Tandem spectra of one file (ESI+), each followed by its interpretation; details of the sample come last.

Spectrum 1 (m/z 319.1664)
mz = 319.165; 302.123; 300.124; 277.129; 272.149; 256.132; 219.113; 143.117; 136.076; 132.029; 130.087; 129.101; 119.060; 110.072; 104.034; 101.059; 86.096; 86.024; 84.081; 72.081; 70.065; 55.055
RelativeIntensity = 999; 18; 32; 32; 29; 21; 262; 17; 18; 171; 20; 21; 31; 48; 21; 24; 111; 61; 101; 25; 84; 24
Best ion formula, uncertain: C17H23N2O4+. (p = 0.67). Retention time: 2.2 min.
Fragment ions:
- m/z 55.055 C4H7+
- m/z 70.065 C4H8N+
- m/z 72.081 C4H10N+
- m/z 84.081 C5H10N+
- m/z 86.024 C3H4NO2+
- m/z 86.096 C5H12N+
- m/z 101.059 C5H9O2+
- m/z 104.034 C3H6NO3+
- m/z 119.060 C7H7N2+
- m/z 129.101 C6H13N2O+
- m/z 130.087 C6H12NO2+
- m/z 132.029 C4H6NO4+
- m/z 136.076 C8H10NO+
- m/z 143.117 C7H15N2O+
- m/z 219.113 C12H15N2O2+
- m/z 256.132 C16H18NO2+
- m/z 319.165 C17H23N2O4+ (precursor)

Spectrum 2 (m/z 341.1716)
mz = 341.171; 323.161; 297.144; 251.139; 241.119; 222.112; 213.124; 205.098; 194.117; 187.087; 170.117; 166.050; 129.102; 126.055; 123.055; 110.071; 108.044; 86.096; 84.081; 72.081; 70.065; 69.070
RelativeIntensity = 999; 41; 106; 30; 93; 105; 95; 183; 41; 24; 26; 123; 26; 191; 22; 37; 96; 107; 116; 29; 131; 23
Best ion formula, uncertain: C16H25N2O6+. A better scan would help confirm this. (p = 0.73). Retention time: 2.2 min.
Fragment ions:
- m/z 69.070 C5H9+
- m/z 70.065 C4H8N+
- m/z 72.081 C4H10N+
- m/z 84.081 C5H10N+
- m/z 86.096 C5H12N+
- m/z 108.044 C6H6NO+
- m/z 123.055 C6H7N2O+
- m/z 126.055 C6H8NO2+
- m/z 129.102 C6H13N2O+
- m/z 166.050 C8H8NO3+
- m/z 170.117 C9H16NO2+
- m/z 187.087 C11H11N2O+
- m/z 194.117 C11H16NO2+
- m/z 205.098 C11H13N2O2+
- m/z 213.124 C10H17N2O3+
- m/z 222.112 C12H16NO3+
- m/z 241.119 C11H17N2O4+
- m/z 251.139 C13H19N2O3+
- m/z 297.144 C14H21N2O5+
- m/z 323.161 C16H23N2O5+
- m/z 341.171 C16H25N2O6+ (precursor)

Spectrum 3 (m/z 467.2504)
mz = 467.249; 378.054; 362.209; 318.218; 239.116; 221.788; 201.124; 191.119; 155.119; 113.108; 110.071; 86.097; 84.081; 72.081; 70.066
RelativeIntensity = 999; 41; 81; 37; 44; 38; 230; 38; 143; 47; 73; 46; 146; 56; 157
Ion C22H35N4O7+, likely [M+H]+ of C22H34N4O7; structure open. A better scan would help confirm this. (p = 0.70). Retention time: 2.2 min.
Fragment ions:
- m/z 70.066 C4H8N+
- m/z 72.081 C4H10N+
- m/z 84.081 C5H10N+
- m/z 86.097 C5H12N+
- m/z 110.071 C5H8N3+
- m/z 113.108 C6H13N2+
- m/z 155.119 C8H15N2O+
- m/z 191.119 C11H15N2O+
- m/z 201.124 C9H17N2O3+
- m/z 239.116 C12H17NO4+•
- m/z 318.218 C18H28N3O2+
- m/z 467.249 C22H35N4O7+ (precursor)

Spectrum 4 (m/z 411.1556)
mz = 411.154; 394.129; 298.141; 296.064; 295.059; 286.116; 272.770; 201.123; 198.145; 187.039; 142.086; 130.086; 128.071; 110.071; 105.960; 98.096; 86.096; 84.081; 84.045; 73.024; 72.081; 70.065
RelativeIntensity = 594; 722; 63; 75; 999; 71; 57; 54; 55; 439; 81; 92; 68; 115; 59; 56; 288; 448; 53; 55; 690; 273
Mass differences fit NH3 to 394.129. Candidate ion formulas, none certain: C22H23N2O6+ (score 0.76, explains 79%). Under C22H23N2O6+: main product ions: 394.129 C22H20NO6+, 295.059 C17H11O5+, 187.039 C11H7O3+, 142.086 C7H12NO2+, 130.086 C6H12NO2+, 128.071 C6H10NO2+, 98.096 C6H12N+, 86.096 C5H12N+, 84.081 C5H10N+, 84.045 C4H6NO+, 72.081 C4H10N+, 70.065 C4H8N+. Retention time: 2.2 min.

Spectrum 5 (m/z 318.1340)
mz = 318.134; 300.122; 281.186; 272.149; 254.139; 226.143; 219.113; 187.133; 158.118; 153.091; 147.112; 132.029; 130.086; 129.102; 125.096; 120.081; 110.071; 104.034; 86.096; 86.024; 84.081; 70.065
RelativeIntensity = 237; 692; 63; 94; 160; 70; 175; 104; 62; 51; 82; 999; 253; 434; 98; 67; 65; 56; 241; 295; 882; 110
Best ion formula, uncertain: C17H20NO5+. A better scan would help confirm this. (p = 0.68). Retention time: 2.2 min.
Fragment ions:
- m/z 70.065 C4H8N+
- m/z 84.081 C5H10N+
- m/z 86.024 C3H4NO2+
- m/z 86.096 C5H12N+
- m/z 104.034 C3H6NO3+
- m/z 120.081 C8H10N+
- m/z 125.096 C8H13O+
- m/z 130.086 C6H12NO2+
- m/z 132.029 C4H6NO4+
- m/z 153.091 C9H13O2+
- m/z 300.122 C17H18NO4+
- m/z 318.134 C17H20NO5+ (precursor)

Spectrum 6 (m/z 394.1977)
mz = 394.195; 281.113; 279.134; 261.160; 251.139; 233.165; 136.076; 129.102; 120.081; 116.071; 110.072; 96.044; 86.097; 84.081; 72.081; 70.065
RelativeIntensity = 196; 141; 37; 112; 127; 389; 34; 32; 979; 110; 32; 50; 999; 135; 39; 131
[M+H]+ of C19H27N3O6; a weak lead is Ile-Phe-Asp, CCC(C)C(N)C(=O)NC(Cc1ccccc1)C(=O)NC(CC(=O)O)C(=O)O or something close to it. Likely class: Carboxylic acids and derivatives. (p = 0.51). Retention time: 2.2 min.
Fragment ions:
- m/z 70.065 C4H8N+
- m/z 84.081 C5H10N+
- m/z 86.097 C5H12N+
- m/z 96.044 C5H6NO+
- m/z 116.071 C5H10NO2+
- m/z 120.081 C8H10N+
- m/z 233.165 C14H21N2O+
- m/z 251.139 C13H19N2O3+
- m/z 261.160 C15H21N2O2+
- m/z 281.113 C13H17N2O5+
- m/z 394.195 C19H28N3O6+ (precursor)
Structure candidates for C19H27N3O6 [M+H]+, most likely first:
- Ile-Phe-Asp, CCC(C)C(N)C(=O)NC(Cc1ccccc1)C(=O)NC(CC(=O)O)C(=O)O: 0.51
- Leu-Phe-Asp, CC(C)CC(N)C(=O)NC(Cc1ccccc1)C(=O)NC(CC(=O)O)C(=O)O: 0.09
- not listed: 0.40

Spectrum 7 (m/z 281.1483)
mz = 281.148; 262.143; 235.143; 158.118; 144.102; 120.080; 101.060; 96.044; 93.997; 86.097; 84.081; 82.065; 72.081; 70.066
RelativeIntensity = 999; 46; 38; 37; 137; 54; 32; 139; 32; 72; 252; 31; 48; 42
Mass differences fit CH2O2 to 235.143. Candidate ion formulas, none certain: C14H21N2O4+ (score 0.56, explains 82%). If right, neutral C14H20N2O4, [M+H]+. Under C14H21N2O4+: assigned ions: 158.118 C8H16NO2+, 144.102 C7H14NO2+, 120.080 C8H10N+, 101.060 C5H9O2+, 96.044 C5H6NO+, 86.097 C5H12N+, 84.081 C5H10N+, 82.065 C5H8N+, 72.081 C4H10N+, 70.066 C4H8N+. Retention time: 2.2 min.

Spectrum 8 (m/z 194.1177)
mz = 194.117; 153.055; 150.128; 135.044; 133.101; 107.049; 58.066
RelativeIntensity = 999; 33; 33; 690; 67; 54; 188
[M]+ of C11H16NO2; a weak lead is (4-carboxyphenyl)methyl-trimethylazanium, C[N+](C)(C)Cc1ccc(C(=O)O)cc1 or something close to it. (p = 0.52). Retention time: 2.2 min.
Fragment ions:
- m/z 58.066 C3H8N+
- m/z 107.049 C7H7O+
- m/z 133.101 C10H13+
- m/z 135.044 C8H7O2+
- m/z 150.128 C10H16N+
- m/z 194.117 C11H16NO2+ (precursor)
Structure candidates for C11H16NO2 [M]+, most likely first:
- (4-carboxyphenyl)methyl-trimethylazanium, C[N+](C)(C)Cc1ccc(C(=O)O)cc1: 0.48
- (3-carboxyphenyl)methyl-trimethylazanium, C[N+](C)(C)Cc1cccc(C(=O)O)c1: 0.06
- not listed: 0.46

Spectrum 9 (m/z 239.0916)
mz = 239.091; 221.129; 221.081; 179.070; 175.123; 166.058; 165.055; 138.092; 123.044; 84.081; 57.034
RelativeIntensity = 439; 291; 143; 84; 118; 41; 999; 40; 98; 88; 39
Ion C12H15O5+, likely [M+H]+ of C12H14O5; structure open. A better scan would help confirm this. (p = 0.72). Retention time: 2.2 min.
Fragment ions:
- m/z 123.044 C7H7O2+
- m/z 165.055 C9H9O3+
- m/z 179.070 C10H11O3+
- m/z 221.081 C12H13O4+
- m/z 239.091 C12H15O5+ (precursor)

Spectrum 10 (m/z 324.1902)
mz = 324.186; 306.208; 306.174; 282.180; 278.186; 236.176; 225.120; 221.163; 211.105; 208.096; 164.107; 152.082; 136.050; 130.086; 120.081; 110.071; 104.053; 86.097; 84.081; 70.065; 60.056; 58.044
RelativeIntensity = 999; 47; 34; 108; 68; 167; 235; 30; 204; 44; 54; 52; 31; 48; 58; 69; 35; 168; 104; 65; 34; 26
Mass differences fit C2H2O to 282.180, CH2O2 to 278.186. Fragments with one fitting formula: 164.107 C10H14NO+, 152.082 C7H10N3O+, 130.086 C6H12NO2+, 120.081 C8H10N+, 110.071 C5H8N3+, 86.097 C5H12N+, 84.081 C5H10N+, 70.065 C4H8N+. Often a marker: 120.081 (phenylalanine immonium), 110.071 (histidine immonium), 86.097 (leucine or isoleucine immonium); isomers are possible. Retention time: 2.2 min.

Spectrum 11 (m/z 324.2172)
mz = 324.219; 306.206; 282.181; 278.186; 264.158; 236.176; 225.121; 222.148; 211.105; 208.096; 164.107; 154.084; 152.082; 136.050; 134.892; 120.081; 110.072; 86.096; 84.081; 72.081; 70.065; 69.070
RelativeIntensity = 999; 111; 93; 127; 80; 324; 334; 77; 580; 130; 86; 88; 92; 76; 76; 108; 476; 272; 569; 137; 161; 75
Best ion formula, uncertain: C18H30NO4+. Retention time: 2.2 min.

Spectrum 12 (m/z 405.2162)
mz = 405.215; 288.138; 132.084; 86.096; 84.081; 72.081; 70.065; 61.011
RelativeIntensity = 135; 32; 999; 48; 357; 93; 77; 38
Fragments with one fitting formula: 84.081 C5H10N+, 72.081 C4H10N+, 70.065 C4H8N+. Often a marker: 84.081 (lysine or pipecolate immonium); isomers are possible. Candidate ion formulas, none certain: C17H33N4O5S+ (score 0.16, explains 92%). Retention time: 2.2 min.

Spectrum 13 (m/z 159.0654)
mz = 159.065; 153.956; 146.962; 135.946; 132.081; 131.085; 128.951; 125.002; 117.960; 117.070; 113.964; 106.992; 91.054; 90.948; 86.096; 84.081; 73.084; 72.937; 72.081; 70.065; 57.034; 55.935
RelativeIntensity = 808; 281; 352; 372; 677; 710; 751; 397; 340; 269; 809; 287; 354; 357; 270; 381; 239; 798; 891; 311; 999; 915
Fragments with one fitting formula: 91.054 C7H7+, 57.034 C3H5O+. Often a marker: 91.054 (benzyl or tropylium); isomers are possible. Retention time: 2.2 min.

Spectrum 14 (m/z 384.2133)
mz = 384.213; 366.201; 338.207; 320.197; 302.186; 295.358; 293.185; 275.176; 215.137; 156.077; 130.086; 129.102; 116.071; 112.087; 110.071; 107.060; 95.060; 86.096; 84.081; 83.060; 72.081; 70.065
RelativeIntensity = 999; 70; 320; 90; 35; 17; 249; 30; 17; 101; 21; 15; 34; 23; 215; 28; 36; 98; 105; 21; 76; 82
Ion C18H30N3O6+, likely [M+H]+ of C18H29N3O6; structure open. (p = 0.77). Retention time: 2.2 min.
Fragment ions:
- m/z 70.065 C4H8N+
- m/z 72.081 C4H10N+
- m/z 83.060 C4H7N2+
- m/z 84.081 C5H10N+
- m/z 86.096 C5H12N+
- m/z 95.060 C5H7N2+
- m/z 107.060 C6H7N2+
- m/z 110.071 C5H8N3+
- m/z 112.087 C5H10N3+
- m/z 116.071 C5H10NO2+
- m/z 129.102 C6H13N2O+
- m/z 130.086 C6H12NO2+
- m/z 156.077 C6H10N3O2+
- m/z 275.176 C16H23N2O2+
- m/z 302.186 C17H24N3O2+
- m/z 320.197 C17H26N3O3+
- m/z 338.207 C17H28N3O4+
- m/z 366.201 C18H28N3O5+
- m/z 384.213 C18H30N3O6+ (precursor)
Structure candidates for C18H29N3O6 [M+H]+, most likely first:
- O=C(O)CCCCCCCCCC(O)C(=O)NC(Cc1cnc[nH]1)C(=O)O (in silico): 0.12
- O=C(CCCCCCCC(=O)OCCCO)NC(Cc1c[nH]cn1)C(=O)O (in silico): 0.03
- not listed: 0.85

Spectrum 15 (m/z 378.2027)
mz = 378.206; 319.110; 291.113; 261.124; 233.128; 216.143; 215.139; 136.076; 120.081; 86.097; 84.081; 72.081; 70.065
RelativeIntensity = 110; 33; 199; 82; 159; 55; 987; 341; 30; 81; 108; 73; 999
[M+H]+ of C19H27N3O5; a weak lead is Tyr-Pro-Val, CC(C)C(NC(=O)C1CCCN1C(=O)C(N)Cc1ccc(O)cc1)C(=O)O or something close to it. (p = 0.69). Retention time: 2.2 min.
Fragment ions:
- m/z 70.065 C4H8N+
- m/z 72.081 C4H10N+
- m/z 84.081 C5H10N+
- m/z 86.097 C5H12N+
- m/z 136.076 C8H10NO+
- m/z 215.139 C10H19N2O3+
- m/z 233.128 C13H17N2O2+
- m/z 261.124 C14H17N2O3+
- m/z 378.206 C19H28N3O5+ (precursor)
Structure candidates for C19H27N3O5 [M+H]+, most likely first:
- Tyr-Pro-Val, CC(C)C(NC(=O)C1CCCN1C(=O)C(N)Cc1ccc(O)cc1)C(=O)O: 0.69
- not listed: 0.31

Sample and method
Organism or sample type: Mus musculus
Acquired on: Q Exactive
Material: stool
Time: necropsy
Treatment: BBS (control)
Latitude and longitude as deposited: 42.06 N, 87.67 W
Strain: C57BL/6N
Method: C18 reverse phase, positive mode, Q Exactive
Extract: methanol-water (1:1)
Sleep: ad libitum
Data set: ONR Primary - Stool
